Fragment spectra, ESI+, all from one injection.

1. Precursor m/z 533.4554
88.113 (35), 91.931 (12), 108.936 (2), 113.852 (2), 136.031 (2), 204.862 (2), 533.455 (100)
Ion formula C32H62NaO4+; adduct and structure open. Another ion of the same compound would help confirm this. Retention time: 1.4 min.

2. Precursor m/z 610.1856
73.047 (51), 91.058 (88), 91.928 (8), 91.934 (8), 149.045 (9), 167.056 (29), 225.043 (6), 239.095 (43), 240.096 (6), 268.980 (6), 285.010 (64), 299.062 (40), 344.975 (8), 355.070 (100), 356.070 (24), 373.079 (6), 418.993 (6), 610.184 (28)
Reads as siloxane background ion. Retention time: 1.4 min.

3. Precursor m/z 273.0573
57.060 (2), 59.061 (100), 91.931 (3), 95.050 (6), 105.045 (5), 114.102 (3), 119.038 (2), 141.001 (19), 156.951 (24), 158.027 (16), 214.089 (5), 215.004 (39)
Candidate ion formulas, none certain: C10H14ClN4OS+ (88% of fragment height). By mass alone: 59.061 C2H7N2+. Retention time: 1.4 min.

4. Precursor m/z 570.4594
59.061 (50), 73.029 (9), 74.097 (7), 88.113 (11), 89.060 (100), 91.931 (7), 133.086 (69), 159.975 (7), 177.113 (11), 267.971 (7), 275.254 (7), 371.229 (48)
Ion formula probably C29H64NO9+. Retention time: 1.5 min.
Peak assignments: 371.229 C16H35O9+ | 177.113 C8H17O4+ | 133.086 C6H13O3+ | 89.060 C4H9O2+ | 73.029 C3H5O2+
Structure candidates for C29H60O9 [M+NH4]+, most likely first: CCCCCCCCCCCC(C)OCCOCCOCCOCCOCCOCCOCCOCCO (0.17) | CCCCCCCCCCCCCOCCOCCOCCOCCOCCOCCOCCOCCO (0.15) | not listed (0.68)

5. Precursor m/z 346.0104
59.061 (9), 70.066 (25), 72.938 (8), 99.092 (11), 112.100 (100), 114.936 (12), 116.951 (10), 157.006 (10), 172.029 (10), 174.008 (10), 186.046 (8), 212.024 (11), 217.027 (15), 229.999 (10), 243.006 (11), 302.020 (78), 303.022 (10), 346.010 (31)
By mass alone: 99.092 C5H11N2+, 70.066 C4H8N+, 59.061 C2H7N2+. Retention time: 1.5 min.

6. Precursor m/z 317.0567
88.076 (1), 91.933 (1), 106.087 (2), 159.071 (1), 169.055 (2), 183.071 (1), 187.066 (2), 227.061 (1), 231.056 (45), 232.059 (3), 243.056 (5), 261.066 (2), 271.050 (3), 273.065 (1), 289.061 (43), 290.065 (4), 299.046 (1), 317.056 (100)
Candidate ion formulas, none certain: C9H19O8P2+ (84% of fragment height). Retention time: 1.5 min.

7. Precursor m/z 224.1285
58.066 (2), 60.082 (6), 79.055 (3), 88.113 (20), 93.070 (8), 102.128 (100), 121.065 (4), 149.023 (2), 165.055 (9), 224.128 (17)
Ion formula C12H18NO3+; adduct and structure open. A better scan would help confirm this. Retention time: 1.5 min.

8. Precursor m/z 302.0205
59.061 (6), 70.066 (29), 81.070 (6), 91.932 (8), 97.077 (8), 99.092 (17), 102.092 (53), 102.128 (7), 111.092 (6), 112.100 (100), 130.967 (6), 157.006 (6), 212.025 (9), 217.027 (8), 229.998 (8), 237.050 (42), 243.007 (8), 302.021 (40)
By mass alone: 99.092 C5H11N2+, 97.077 C5H9N2+, 81.070 C6H9+, 70.066 C4H8N+, 59.061 C2H7N2+. Retention time: 1.5 min.

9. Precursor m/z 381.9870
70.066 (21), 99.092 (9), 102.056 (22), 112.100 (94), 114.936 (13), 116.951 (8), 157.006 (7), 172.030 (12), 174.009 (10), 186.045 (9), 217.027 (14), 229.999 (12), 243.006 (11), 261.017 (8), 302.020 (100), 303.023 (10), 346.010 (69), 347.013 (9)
Reads as iron adduct ion (FeC13H12NO9+). Retention time: 1.5 min.

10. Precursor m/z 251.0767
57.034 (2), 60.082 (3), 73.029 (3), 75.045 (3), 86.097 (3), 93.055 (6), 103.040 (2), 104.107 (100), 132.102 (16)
Ion formula probably C9H15O8+. A better scan would help confirm this. Much of the strong signal is not assigned to this ion. Retention time: 1.6 min.

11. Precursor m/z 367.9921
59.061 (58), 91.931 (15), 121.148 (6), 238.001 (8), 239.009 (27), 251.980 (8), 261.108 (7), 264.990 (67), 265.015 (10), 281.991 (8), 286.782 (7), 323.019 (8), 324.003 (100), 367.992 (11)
Reads as metal adduct ion. A better scan would help confirm this. Retention time: 1.6 min.

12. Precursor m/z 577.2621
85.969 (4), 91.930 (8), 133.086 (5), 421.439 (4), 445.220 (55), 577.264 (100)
Ion formula probably C28H42NaO11+. Retention time: 1.6 min.
Peak assignments: 577.264 C28H42NaO11+ precursor | 445.220 C23H34NaO7+ | 133.086 C6H13O3+

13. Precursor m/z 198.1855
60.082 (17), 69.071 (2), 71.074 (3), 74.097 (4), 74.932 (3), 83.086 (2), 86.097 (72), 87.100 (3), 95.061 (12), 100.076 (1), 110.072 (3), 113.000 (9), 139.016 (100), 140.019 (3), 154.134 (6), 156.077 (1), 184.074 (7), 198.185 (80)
Ion formula probably C12H24NO+. This spectrum alone may not be enough to confirm it. Retention time: 1.6 min.

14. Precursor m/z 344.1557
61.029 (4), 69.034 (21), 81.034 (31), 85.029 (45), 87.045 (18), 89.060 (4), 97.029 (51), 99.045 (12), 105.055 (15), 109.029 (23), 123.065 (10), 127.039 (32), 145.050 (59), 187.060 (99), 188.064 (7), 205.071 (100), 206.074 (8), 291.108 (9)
Likely formula C12H22O10 ([M+NH4]+, ion C12H26NO10+). Retention time: 1.6 min.
Peak assignments: 291.108 C12H19O8+ (2 H2O + NH3 lost) | 187.060 C8H11O5+ | 145.050 C6H9O4+ | 127.039 C6H7O3+ | 123.065 C4H11O4+ | 109.029 C6H5O2+ | 105.055 C4H9O3+ | 99.045 C5H7O2+ | 97.029 C5H5O2+ | 89.060 C4H9O2+ | 87.045 C4H7O2+ | 85.029 C4H5O2+ | 81.034 C5H5O+ | 69.034 C4H5O+

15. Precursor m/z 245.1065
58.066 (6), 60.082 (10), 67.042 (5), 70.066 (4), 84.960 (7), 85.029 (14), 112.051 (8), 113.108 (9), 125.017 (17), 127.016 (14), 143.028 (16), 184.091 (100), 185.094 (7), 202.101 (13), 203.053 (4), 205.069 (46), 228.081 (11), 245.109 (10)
Ion formula probably C9H17N4O2S+. Retention time: 1.6 min.
Peak assignments: 245.109 C9H17N4O2S+ precursor | 228.081 C9H14N3O2S+ (NH3 lost) | 202.101 C8H16N3OS+ (HNCO lost) | 184.091 C8H14N3S+ (CH3NO2 lost) | 143.028 C5H7N2OS+ | 125.017 C5H5N2S+ | 113.108 C6H13N2+ | 112.051 C4H6N3O+ | 85.029 C4H5O2+ | 70.066 C4H8N+ | 60.082 C3H10N+ | 58.066 C3H8N+

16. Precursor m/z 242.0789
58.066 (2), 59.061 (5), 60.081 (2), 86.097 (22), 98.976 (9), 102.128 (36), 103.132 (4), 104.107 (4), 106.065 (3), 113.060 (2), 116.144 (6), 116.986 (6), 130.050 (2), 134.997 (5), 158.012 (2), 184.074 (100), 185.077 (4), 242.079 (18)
Ion formula probably C7H17NO6P+. Retention time: 1.6 min.
Peak assignments: 242.079 C7H17NO6P+ precursor | 102.128 C6H16N+ | 86.097 C5H12N+
Structure candidates for C7H17NO6P [M+H]+, most likely first: C[N+](C)(C)CCOP(=O)(O)OCC(=O)O (0.38) | not listed (0.62)

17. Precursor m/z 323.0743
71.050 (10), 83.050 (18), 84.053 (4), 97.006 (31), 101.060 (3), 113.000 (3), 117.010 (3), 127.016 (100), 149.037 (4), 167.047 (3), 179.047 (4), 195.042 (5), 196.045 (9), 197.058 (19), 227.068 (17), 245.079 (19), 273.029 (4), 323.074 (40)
Likely formula C10H20O9 ([M+K]+, ion C10H20KO9+). Another ion of the same compound would help confirm this. Retention time: 1.6 min.
Peak assignments: 323.074 C10H20KO9+ precursor | 245.079 C9H18KO5+ (CH2O4 lost) | 227.068 C9H16KO4+ (CH4O5 lost) | 197.058 C8H14KO3+ | 195.042 C8H12KO3+ | 149.037 C7H10KO+ | 127.016 C4H8KO2+ | 97.006 C3H6KO+ | 83.050 C5H7O+ | 71.050 C4H7O+

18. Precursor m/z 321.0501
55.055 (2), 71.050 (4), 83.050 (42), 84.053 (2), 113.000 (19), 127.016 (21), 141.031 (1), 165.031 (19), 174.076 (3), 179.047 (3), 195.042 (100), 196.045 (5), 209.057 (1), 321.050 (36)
Candidate ion formulas, none certain: C10H14N2O8P+ (97% of fragment height). By mass alone: 83.050 C5H7O+. Retention time: 1.6 min.

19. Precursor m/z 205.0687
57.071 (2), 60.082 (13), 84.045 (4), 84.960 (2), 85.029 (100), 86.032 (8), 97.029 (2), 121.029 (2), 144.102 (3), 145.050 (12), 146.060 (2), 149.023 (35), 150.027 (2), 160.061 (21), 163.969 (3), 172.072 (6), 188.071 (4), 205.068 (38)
[M+Na]+ of C6H14O6; probably Mannitol, OCC(O)C(O)C(O)C(O)CO or a near isomer. Class: Organooxygen compounds. A better scan would help confirm this. Retention time: 1.6 min.
Peak assignments: 205.068 C6H14NaO6+ precursor | 145.050 C6H9O4+ (H5NaO2 lost) | 85.029 C4H5O2+
Structure candidates for C6H14O6 [M+Na]+, most likely first: Mannitol, OCC(O)C(O)C(O)C(O)CO (0.87) | not listed (0.13)

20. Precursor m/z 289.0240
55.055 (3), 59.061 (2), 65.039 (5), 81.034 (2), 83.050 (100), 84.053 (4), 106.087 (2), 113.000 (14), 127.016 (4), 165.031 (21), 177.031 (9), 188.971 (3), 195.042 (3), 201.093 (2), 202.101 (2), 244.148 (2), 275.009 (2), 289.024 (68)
[M+H]+ of C7H14O8P2; a weak lead is COP1(=O)OCC2(CO1)COP(=O)(OC)OC2 or something close to it. Retention time: 1.6 min.
Peak assignments: 289.024 C7H15O8P2+ precursor | 177.031 C6H10O4P+ | 165.031 C5H10O4P+ | 113.000 CH6O4P+ | 83.050 C5H7O+ | 65.039 C5H5+
Structure candidates for C7H14O8P2 [M+H]+, most likely first: COP1(=O)OCC2(CO1)COP(=O)(OC)OC2 (0.40) | not listed (0.60)

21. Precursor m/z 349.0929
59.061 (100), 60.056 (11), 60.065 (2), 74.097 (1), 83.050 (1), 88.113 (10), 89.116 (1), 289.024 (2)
Candidate ion formulas, none certain: C10H17N6O6S+ (89% of fragment height). By mass alone: 88.113 C5H14N+, 59.061 C2H7N2+. Retention time: 1.6 min.

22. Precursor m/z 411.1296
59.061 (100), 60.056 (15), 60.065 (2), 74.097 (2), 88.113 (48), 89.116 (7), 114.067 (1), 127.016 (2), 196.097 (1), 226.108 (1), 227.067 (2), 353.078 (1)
Candidate ion formulas, none certain: C20H19N4O6+ (84% of fragment height). By mass alone: 88.113 C5H14N+, 59.061 C2H7N2+. Retention time: 1.6 min.

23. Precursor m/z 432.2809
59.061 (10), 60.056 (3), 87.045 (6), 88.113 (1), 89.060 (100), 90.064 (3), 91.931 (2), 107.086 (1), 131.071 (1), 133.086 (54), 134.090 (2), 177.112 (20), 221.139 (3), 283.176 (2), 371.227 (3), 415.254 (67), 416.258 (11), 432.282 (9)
Likely Nonaethylene glycol, OCCOCCOCCOCCOCCOCCOCCOCCOCCO (C18H38O10, [M+NH4]+). Retention time: 1.6 min.
Peak assignments: 432.282 C18H42NO10+ precursor | 415.254 C18H39O10+ (NH3 lost) | 177.112 C8H17O4+ (piece *CCOCCOCCOCCO) | 133.086 C6H13O3+ (piece *CCOCCOCCO) | 89.060 C4H9O2+ (piece *CCOCCO) | 87.045 C4H7O2+
Structure candidates for C18H38O10 [M+NH4]+, most likely first: Nonaethylene glycol, OCCOCCOCCOCCOCCOCCOCCOCCOCCO (0.86) | not listed (0.14)

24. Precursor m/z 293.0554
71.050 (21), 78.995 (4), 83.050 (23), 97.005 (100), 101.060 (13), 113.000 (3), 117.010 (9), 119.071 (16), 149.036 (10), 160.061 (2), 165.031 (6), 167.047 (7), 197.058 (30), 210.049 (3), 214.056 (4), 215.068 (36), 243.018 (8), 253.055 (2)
Likely formula C7H18O8P2 ([M+H]+, ion C7H19O8P2+). A better scan would help confirm this. Retention time: 1.7 min.
Peak assignments: 243.018 C6H13O6P2+ (CH6O2 lost) | 197.058 C6H14O5P+ (CH5O3P lost) | 167.047 C5H12O4P+ | 165.031 C5H10O4P+ | 149.036 C5H10O3P+ | 119.071 C5H11O3+ | 101.060 C5H9O2+ | 97.005 CH6O3P+ | 83.050 C5H7O+ | 71.050 C4H7O+
Structure candidates for C7H18O8P2 [M+H]+, most likely first: CP(=O)(O)OCC(CO)(CO)COP(C)(=O)O (0.37) | not listed (0.63)

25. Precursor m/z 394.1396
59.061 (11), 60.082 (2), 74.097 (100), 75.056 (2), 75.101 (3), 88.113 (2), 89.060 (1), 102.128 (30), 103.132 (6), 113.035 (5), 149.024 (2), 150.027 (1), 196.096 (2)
Candidate ion formulas, none certain: C21H20N3O5+ (88% of fragment height); C19H19F3N3O3+ (88% of fragment height). The first would be C21H19N3O5 as [M+H]+. If C21H20N3O5+: fragment formulas: 113.035 C4H5N2O2+, 59.061 C2H7N2+. Retention time: 1.7 min.

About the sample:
Organism: Homo sapiens
Mass spectrometer: Q-Exactive
Preparation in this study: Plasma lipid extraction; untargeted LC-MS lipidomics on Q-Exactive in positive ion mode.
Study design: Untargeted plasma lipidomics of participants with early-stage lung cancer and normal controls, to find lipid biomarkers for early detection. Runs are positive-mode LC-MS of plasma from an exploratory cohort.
Method: positive mode LC-MS, Q-Exactive
Material: plasma
Clinical group: early-stage lung cancer
Title: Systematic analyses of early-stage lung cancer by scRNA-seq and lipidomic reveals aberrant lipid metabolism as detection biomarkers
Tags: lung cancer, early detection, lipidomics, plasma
